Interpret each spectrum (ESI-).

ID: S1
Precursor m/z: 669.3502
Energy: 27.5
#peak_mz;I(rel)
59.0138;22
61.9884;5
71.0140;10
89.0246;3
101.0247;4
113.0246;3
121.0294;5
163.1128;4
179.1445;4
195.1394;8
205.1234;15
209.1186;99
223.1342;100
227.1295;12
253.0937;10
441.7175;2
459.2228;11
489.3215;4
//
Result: Ion formula probably C34H53O13-.
Annotated peaks: 459.2228 = C22H35O10- | 253.0937 = C9H17O8- | 227.1295 = C12H19O4- | 223.1342 = C13H19O3- | 209.1186 = C12H17O3- | 205.1234 = C13H17O2- | 195.1394 = C12H19O2- | 121.0294 = C7H5O2- | 71.0140 = C3H3O2- | 59.0138 = C2H3O2-

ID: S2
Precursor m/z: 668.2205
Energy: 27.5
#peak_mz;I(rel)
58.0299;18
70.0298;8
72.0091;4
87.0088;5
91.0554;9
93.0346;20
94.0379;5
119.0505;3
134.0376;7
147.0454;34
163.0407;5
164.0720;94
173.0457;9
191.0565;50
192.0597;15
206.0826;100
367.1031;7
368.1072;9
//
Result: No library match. Formula: undetermined. By mass alone: 93.0346 C6H5O-, 91.0554 C7H7-, 70.0298 C3H4NO-, 58.0299 C2H4NO-.

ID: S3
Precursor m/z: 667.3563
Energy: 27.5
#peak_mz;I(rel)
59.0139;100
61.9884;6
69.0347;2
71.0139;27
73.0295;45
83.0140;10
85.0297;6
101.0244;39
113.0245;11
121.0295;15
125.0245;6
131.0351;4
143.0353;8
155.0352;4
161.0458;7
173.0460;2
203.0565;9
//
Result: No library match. Formula candidates: C31H55O15- 0.33. By mass alone: 161.0458 C6H9O5-, 143.0353 C6H7O4-, 125.0245 C6H5O3-, 113.0245 C5H5O3-, 101.0244 C4H5O3-, 85.0297 C4H5O2-, 83.0140 C4H3O2-, 73.0295 C3H5O2-, 71.0139 C3H3O2-, 59.0139 C2H3O2-.

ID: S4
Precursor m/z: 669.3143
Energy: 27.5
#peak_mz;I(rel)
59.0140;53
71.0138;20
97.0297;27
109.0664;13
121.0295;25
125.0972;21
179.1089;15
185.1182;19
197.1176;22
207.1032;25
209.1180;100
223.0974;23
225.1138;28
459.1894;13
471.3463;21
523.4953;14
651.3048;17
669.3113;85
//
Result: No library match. Formula candidates: C34H45N4O10- 0.23. Mass differences fit H2O to 651.3048. By mass alone: 125.0972 C8H13O-, 109.0664 C7H9O-, 97.0297 C5H5O2-, 71.0138 C3H3O2-, 59.0140 C2H3O2-.

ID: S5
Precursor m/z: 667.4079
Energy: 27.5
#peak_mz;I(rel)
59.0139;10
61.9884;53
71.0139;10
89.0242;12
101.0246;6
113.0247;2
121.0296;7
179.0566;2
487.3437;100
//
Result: Ion formula probably C36H59O11-.
Annotated peaks: 487.3437 = C30H47O5- | 121.0296 = C7H5O2- | 101.0246 = C4H5O3- | 89.0242 = C3H5O3- | 71.0139 = C3H3O2- | 59.0139 = C2H3O2-

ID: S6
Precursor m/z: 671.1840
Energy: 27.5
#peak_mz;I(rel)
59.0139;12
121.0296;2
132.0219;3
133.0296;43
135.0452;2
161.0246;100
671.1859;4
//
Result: Ion C29H35O18-, likely [M-H]- of C29H36O18; structure open. Likely class: Carboxylic acids and derivatives.
Annotated peaks: 671.1859 = C29H35O18- (precursor) | 161.0246 = C9H5O3- | 133.0296 = C8H5O2- | 59.0139 = C2H3O2-

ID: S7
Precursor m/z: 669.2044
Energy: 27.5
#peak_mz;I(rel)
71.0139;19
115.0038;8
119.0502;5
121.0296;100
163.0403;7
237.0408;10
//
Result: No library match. Formula candidates: C30H37O17- 0.85. Top candidate: [M-H]- of C30H38O17. If C30H37O17-: fragment formulas: 237.0408 C11H9O6-, 163.0403 C9H7O3-, 121.0296 C7H5O2-, 119.0502 C8H7O-, 115.0038 C4H3O4-, 71.0139 C3H3O2-.

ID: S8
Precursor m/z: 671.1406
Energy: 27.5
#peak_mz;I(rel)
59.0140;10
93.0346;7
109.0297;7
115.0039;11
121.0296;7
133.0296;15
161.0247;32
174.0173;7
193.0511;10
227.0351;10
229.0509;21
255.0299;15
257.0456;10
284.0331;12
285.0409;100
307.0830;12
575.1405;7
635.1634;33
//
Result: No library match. Formula: undetermined. Mass differences fit HCl to 635.1634. By mass alone: 115.0039 C4H3O4-, 109.0297 C6H5O2-, 93.0346 C6H5O-, 59.0140 C2H3O2-.

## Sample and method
Study organism: Prunus persica
MS platform: Q Exactive
Project: Reference metabolome of Prunus persica, several tissues, redundant spectra removed
